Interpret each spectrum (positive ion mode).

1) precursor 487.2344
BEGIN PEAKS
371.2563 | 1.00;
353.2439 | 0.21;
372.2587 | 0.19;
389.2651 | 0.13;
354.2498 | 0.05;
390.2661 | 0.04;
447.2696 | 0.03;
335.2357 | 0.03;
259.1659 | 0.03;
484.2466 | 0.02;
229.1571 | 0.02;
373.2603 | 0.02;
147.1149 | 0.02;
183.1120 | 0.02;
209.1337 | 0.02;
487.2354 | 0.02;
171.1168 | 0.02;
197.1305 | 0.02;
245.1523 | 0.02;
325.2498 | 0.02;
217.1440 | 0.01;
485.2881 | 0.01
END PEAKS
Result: Likely formula C24H38O8S ([M+H]+, ion C24H39O8S+). Class: Steroids and steroid derivatives. tR 280 s.
Candidates for C24H38O8S [M+H]+, with the chance of each: CC(CCC(=O)O)C1CCC2C3C(OS(=O)(=O)O)CC4CC(=O)CCC4(C)C3CC(O)C12C: 32% | CC(CCC(=O)O)C1CCC2C3C(O)CC4CC(=O)CCC4(C)C3CC(OS(=O)(=O)O)C12C (in silico): 4% | CC(CCC(=O)O)C1CCC2C3C(O)C=C4CC(OS(=O)(=O)O)CCC4(C)C3CC(O)C12C (in silico): 3% | not listed: 61%
Peak assignments: 371.2563 C21H39O3S+ (C3O5 lost) | 389.2651 C24H37O4+ (H2O4S lost) | 487.2354 C24H39O8S+ (precursor)

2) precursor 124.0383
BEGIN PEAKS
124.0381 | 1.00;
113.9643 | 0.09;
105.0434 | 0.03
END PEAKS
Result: Composition C6H6NO2+; not identified further. This scan alone may not settle the call. tR 279 s.

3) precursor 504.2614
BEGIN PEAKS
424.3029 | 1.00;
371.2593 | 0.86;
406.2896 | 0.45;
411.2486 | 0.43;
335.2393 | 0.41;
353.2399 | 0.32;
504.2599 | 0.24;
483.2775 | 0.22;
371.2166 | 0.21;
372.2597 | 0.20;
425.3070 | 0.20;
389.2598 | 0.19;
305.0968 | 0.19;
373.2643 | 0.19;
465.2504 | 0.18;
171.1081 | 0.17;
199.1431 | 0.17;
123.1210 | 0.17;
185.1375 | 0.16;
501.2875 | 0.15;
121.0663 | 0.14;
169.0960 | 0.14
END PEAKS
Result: Tentative composition C24H42NO8S+. This scan alone may not settle the call. tR 283 s.
Peak assignments: 121.0663 C5H13OS+ | 371.2166 C23H31O4+ (CH11NO4S lost) | 371.2593 C21H39O3S+ (C3H3NO5 lost) | 424.3029 C24H42NO5+ (SO3 lost) | 465.2504 C22H41O8S+ (C2HN lost) | 504.2599 C24H42NO8S+ (precursor)

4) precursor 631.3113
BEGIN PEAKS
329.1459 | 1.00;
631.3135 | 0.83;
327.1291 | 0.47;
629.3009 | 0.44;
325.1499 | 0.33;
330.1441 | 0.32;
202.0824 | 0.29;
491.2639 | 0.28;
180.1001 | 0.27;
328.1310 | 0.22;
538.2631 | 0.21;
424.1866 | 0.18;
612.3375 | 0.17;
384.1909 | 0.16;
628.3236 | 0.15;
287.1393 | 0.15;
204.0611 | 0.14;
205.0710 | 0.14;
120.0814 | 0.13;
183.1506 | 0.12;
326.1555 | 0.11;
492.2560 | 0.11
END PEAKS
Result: Likely formula C33H44N4O7 ([M+Na]+, ion C33H44N4NaO7+). Class: Tetrapyrroles and derivatives. Another ion of the same compound would help confirm this. tR 275 s.
Peak assignments: 120.0814 C8H10N+ | 492.2560 C30H35N3NaO2+ (C3H9NO5 lost) | 631.3135 C33H44N4NaO7+ (precursor)

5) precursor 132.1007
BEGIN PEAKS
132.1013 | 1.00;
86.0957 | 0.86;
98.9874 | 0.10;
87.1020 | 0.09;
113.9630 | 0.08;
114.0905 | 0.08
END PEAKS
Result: [M+H]+ of C6H13NO2; a weak lead is Leucine, CC(C)CC(N)C(=O)O or something close to it. Class: Carboxylic acids and derivatives. tR 279 s.
Candidates for C6H13NO2 [M+H]+, with the chance of each: Leucine, CC(C)CC(N)C(=O)O: 61% | Isoleucine, CCC(C)C(N)C(=O)O: 7% | not listed: 32%
Peak assignments: 86.0957 C5H12N+ (CH2O2 lost) | 114.0905 C6H12NO+ (H2O lost) | 132.1013 C6H14NO2+ (precursor)

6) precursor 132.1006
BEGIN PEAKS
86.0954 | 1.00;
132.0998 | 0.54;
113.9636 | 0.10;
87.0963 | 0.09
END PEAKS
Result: [M+H]+ of C6H13NO2; a weak lead is Leucine, CC(C)CC(N)C(=O)O or something close to it. Class: Carboxylic acids and derivatives. tR 287 s.
Candidates for C6H13NO2 [M+H]+, with the chance of each: Leucine, CC(C)CC(N)C(=O)O: 61% | Isoleucine, CCC(C)C(N)C(=O)O: 7% | not listed: 32%
Peak assignments: 86.0954 C5H12N+ (CH2O2 lost) | 132.0998 C6H14NO2+ (precursor)

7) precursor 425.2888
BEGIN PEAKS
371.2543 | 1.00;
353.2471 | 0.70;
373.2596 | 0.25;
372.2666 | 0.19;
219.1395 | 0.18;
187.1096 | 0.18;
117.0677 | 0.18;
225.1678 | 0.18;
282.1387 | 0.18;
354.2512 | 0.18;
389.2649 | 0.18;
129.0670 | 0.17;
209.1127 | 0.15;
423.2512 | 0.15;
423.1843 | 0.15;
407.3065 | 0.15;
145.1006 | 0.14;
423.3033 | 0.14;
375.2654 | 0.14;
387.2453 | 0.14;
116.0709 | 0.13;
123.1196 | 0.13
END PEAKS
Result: Tentative composition C24H41O6+. tR 295 s.

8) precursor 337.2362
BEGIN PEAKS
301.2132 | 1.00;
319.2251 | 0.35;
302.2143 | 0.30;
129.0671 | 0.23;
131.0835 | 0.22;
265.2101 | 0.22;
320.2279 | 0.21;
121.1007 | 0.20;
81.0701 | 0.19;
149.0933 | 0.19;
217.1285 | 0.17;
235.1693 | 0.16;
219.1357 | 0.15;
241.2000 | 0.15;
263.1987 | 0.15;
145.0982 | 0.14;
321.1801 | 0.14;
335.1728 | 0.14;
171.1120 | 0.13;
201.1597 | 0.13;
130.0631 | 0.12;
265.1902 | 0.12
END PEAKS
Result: Composition C20H33O4+; not identified further. Some main peaks are unassigned, so the spectrum may be mixed. tR 295 s.

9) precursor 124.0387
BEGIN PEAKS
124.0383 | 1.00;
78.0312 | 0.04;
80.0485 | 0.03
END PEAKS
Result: Composition C6H6NO2+; not identified further. This scan alone may not settle the call. tR 276 s.

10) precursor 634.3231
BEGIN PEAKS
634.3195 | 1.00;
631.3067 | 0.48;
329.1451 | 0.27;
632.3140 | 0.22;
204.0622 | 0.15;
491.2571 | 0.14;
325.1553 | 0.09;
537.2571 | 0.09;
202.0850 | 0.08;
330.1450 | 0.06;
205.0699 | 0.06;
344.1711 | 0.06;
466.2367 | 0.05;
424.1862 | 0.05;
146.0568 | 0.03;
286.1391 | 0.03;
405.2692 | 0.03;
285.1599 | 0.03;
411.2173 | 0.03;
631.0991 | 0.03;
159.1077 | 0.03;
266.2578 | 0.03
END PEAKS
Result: Candidate ion formulas, none certain: C26H52NO16+, score 0.16. tR 274 s.

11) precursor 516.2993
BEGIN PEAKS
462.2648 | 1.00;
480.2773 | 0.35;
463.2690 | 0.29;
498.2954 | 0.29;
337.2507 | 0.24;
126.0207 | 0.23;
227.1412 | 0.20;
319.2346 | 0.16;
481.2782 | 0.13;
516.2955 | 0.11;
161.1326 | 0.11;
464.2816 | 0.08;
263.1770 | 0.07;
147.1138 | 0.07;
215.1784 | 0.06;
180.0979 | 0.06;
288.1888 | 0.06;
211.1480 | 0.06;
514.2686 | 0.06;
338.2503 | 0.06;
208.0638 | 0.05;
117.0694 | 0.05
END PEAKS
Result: [M+H]+ of C26H45NO7S; probably Taurocholic acid, CC(CCC(=O)NCCS(=O)(=O)O)C1CCC2C3C(O)CC4CC(O)CCC4(C)C3CC(O)C12C or a near isomer. Class: Steroids and steroid derivatives. tR 277 s.
Candidates for C26H45NO7S [M+H]+, with the chance of each: Taurocholic acid, CC(CCC(=O)NCCS(=O)(=O)O)C1CCC2C3C(O)CC4CC(O)CCC4(C)C3CC(O)C12C: 28% | CC(CCC(=O)NCCS(=O)(=O)O)C1CCC2C3(O)CCC4CC(O)CCC4(C)C3CC(O)C12C: 9% | taurohyocholic acid, CC(CCC(=O)NCCS(=O)(=O)O)C1CCC2C3C(O)C(O)C4CC(O)CCC4(C)C3CCC12C: 4% | not listed: 59%
Peak assignments: 117.0694 C9H9+ | 126.0207 C2H8NO3S+ | 161.1326 C12H17+ | 208.0638 C7H14NO4S+ | 215.1784 C16H23+ | 227.1412 C16H19O+ | 263.1770 C20H23+ | 462.2648 C26H40NO4S+ (3 H2O lost) | 480.2773 C26H42NO5S+ (2 H2O lost) | 516.2955 C26H46NO7S+ (precursor)

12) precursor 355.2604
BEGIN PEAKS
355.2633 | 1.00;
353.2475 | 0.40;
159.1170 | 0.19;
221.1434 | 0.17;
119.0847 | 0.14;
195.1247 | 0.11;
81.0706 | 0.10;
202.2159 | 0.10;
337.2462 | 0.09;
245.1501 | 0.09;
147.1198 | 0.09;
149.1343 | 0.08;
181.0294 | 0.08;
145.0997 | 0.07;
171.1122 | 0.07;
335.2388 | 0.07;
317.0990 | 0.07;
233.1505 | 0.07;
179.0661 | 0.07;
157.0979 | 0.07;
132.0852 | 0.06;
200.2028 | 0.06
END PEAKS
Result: Tentative composition C24H35O2+. tR 286 s.

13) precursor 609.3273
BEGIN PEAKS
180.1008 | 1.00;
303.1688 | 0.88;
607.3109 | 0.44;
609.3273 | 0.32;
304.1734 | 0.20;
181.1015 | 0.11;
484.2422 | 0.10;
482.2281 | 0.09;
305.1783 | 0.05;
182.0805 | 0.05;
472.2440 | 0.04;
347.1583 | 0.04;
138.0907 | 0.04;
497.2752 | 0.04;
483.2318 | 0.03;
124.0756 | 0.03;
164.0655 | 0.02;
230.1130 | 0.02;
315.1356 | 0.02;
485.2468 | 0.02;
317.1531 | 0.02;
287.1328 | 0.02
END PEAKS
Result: Likely formula C33H44N4O7 ([M+H]+, ion C33H45N4O7+). Class: Tetrapyrroles and derivatives. tR 277 s.
Candidates for C33H44N4O7 [M+H]+, with the chance of each: CCC1=C(C)C(Cc2[nH]c(Cc3[nH]c(CC4NC(=O)C(C)=C4CCO)c(C)c3CCC(=O)O)c(CCC(=O)O)c2C)NC1=O: 30% | CC=C1C(=O)NC(Cc2[nH]c(Cc3[nH]c(=CC4NC(=O)C(C)C4CC)c(=CO)c3CCC(=O)O)c(CCC(=O)O)c2C)C1C: 4% | CCC1C(=O)NC(Cc2[nH]c(Cc3[nH]c(C=C4NC(=O)C(C)C4CC)c(C)c3CCC(=O)O)c(CCC(=O)O)c2C)C1=CO: 4% | not listed: 62%
Peak assignments: 138.0907 C8H12NO+ | 180.1008 C10H14NO2+ | 182.0805 C9H12NO3+ | 303.1688 C17H23N2O3+ | 609.3273 C33H45N4O7+ (precursor)

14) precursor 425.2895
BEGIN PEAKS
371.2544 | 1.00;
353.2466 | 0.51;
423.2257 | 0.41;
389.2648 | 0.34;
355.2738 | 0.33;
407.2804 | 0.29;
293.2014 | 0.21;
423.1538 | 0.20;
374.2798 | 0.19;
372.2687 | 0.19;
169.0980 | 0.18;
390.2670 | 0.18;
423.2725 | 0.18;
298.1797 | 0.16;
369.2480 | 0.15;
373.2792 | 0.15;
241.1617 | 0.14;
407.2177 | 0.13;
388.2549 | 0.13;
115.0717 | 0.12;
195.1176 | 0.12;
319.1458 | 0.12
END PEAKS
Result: Tentative composition C24H41O6+. tR 282 s.

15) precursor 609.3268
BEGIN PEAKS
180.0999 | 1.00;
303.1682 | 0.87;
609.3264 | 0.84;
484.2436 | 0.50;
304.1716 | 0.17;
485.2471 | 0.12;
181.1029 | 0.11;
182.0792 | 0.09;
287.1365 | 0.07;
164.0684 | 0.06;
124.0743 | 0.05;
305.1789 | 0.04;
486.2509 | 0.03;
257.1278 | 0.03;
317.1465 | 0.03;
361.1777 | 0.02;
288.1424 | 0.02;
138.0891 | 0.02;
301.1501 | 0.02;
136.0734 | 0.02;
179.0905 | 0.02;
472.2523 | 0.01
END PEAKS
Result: Likely formula C33H44N4O7 ([M+H]+, ion C33H45N4O7+). Class: Tetrapyrroles and derivatives. tR 282 s.
Candidates for C33H44N4O7 [M+H]+, with the chance of each: CCC1=C(C)C(Cc2[nH]c(Cc3[nH]c(CC4NC(=O)C(C)=C4CCO)c(C)c3CCC(=O)O)c(CCC(=O)O)c2C)NC1=O: 30% | CC=C1C(=O)NC(Cc2[nH]c(Cc3[nH]c(=CC4NC(=O)C(C)C4CC)c(=CO)c3CCC(=O)O)c(CCC(=O)O)c2C)C1C: 4% | CCC1C(=O)NC(Cc2[nH]c(Cc3[nH]c(C=C4NC(=O)C(C)C4CC)c(C)c3CCC(=O)O)c(CCC(=O)O)c2C)C1=CO: 4% | not listed: 62%
Peak assignments: 124.0743 C7H10NO+ | 180.0999 C10H14NO2+ | 182.0792 C9H12NO3+ | 303.1682 C17H23N2O3+ | 609.3264 C33H45N4O7+ (precursor)

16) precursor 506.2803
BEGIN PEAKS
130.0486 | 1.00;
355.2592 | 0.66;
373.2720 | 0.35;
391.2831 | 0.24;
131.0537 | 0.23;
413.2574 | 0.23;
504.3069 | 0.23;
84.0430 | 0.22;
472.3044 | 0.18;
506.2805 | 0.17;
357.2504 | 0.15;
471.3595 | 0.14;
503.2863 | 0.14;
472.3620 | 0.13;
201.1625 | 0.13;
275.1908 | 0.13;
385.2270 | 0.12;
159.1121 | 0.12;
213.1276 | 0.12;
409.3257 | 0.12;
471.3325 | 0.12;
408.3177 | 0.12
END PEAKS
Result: Tentative composition C24H44NO8S+. This scan alone may not settle the call. tR 296 s.
Peak assignments: 201.1625 C15H21+ | 373.2720 C21H41O3S+ (C3H3NO5 lost) | 391.2831 C21H43O4S+ (C3HNO4 lost) | 506.2805 C24H44NO8S+ (precursor)

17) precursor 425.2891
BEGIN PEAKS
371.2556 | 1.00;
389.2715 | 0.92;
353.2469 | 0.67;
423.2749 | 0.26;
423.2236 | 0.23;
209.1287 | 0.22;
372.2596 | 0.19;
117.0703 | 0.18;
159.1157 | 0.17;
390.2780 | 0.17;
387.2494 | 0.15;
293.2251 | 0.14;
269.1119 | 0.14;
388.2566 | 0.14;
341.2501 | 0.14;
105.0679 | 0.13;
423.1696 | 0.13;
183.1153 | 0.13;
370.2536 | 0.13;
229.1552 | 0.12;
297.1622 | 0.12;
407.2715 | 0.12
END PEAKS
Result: Tentative composition C24H41O6+. tR 277 s.

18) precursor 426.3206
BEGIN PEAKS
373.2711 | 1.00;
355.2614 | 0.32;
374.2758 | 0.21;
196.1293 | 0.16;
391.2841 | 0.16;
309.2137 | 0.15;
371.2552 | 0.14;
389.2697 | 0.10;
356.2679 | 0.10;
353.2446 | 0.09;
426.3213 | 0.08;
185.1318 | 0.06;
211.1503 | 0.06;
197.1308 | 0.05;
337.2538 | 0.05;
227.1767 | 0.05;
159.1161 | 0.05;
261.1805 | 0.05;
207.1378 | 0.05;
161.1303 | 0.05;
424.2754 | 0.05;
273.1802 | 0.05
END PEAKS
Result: [M+NH4]+ of C24H40O5; probably cholic acid, CC(CCC(=O)O)C1CCC2C3C(O)CC4CC(O)CCC4(C)C3CC(O)C12C or a near isomer. Class: Steroids and steroid derivatives. tR 293 s.
Candidates for C24H40O5 [M+NH4]+, with the chance of each: cholic acid, CC(CCC(=O)O)C1CCC2C3C(O)CC4CC(O)CCC4(C)C3CC(O)C12C: 35% | Muricholic acid, CC(CCC(=O)O)C1CCC2C3C(O)C(O)C4CC(O)CCC4(C)C3CCC12C: 16% | 1,3,12-Trihydroxycholan-24-oic acid, CC(CCC(=O)O)C1CCC2C3CCC4CC(O)CC(O)C4(C)C3CC(O)C12C: 5% | avicholic acid, CC(CCC(=O)O)C1C(O)CC2C3C(O)CC4CC(O)CCC4(C)C3CCC21C: 4% | 6a,12a-Dihydroxylithocholic acid, CC(CCC(=O)O)C1CCC2C3CC(O)C4CC(O)CCC4(C)C3CC(O)C12C: 4% | not listed: 36%
Peak assignments: 159.1161 C12H15+ | 161.1303 C12H17+ | 185.1318 C14H17+ | 207.1378 C13H19O2+ | 227.1767 C17H23+ (C7H21NO5 lost) | 337.2538 C24H33O+ (H11NO4 lost) | 355.2614 C24H35O2+ (H9NO3 lost) | 373.2711 C24H37O3+ (2 H2O + NH3 lost) | 391.2841 C24H39O4+ (H2O + NH3 lost) | 426.3213 C24H44NO5+ (precursor)

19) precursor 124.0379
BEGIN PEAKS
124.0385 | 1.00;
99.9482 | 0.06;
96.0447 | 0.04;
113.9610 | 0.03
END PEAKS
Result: Composition C6H6NO2+; not identified further. This scan alone may not settle the call. tR 278 s.

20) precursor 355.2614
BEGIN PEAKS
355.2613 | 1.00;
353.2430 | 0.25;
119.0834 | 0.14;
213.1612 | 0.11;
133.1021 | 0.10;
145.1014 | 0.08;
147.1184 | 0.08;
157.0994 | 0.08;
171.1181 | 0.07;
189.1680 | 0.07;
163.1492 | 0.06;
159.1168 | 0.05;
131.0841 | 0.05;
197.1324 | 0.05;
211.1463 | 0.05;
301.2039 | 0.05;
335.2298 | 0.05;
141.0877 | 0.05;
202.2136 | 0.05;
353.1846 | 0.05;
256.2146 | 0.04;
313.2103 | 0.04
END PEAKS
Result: Tentative composition C24H35O2+. tR 285 s.

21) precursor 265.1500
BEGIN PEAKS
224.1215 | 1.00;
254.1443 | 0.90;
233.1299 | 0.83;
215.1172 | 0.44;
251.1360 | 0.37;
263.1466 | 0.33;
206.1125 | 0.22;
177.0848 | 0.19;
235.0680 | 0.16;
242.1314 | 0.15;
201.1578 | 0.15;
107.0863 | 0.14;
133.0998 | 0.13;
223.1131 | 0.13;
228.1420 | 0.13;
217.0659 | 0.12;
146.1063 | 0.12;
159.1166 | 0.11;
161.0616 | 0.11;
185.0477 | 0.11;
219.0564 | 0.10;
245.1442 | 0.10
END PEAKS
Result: Mass differences fit HF to 245.1442. Fragments with one fitting formula: 107.0863 C8H11+. tR 294 s.

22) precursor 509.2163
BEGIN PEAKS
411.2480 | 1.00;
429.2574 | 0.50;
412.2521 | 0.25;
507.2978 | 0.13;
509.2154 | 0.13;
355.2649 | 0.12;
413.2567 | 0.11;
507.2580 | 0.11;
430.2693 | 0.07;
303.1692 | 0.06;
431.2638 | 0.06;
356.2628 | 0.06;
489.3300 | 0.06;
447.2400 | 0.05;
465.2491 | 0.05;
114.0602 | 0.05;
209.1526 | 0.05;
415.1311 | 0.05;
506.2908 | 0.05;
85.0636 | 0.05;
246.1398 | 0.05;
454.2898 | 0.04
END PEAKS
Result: Likely formula C24H38O8S ([M+Na]+, ion C24H38NaO8S+). Class: Steroids and steroid derivatives. tR 283 s.
Peak assignments: 85.0636 C5H9O+ | 209.1526 C13H21O2+ | 303.1692 C22H23O+ | 411.2480 C24H36NaO4+ (H2O4S lost) | 429.2574 C24H38NaO5+ (SO3 lost) | 509.2154 C24H38NaO8S+ (precursor)

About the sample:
Species: Mus musculus
MS platform: maXis
Preparation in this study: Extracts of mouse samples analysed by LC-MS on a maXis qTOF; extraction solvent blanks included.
Genotype: wild type
Model: MUP-uPA
Dataset: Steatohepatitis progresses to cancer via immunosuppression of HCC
Keywords: HCC, NAFLD, NASH
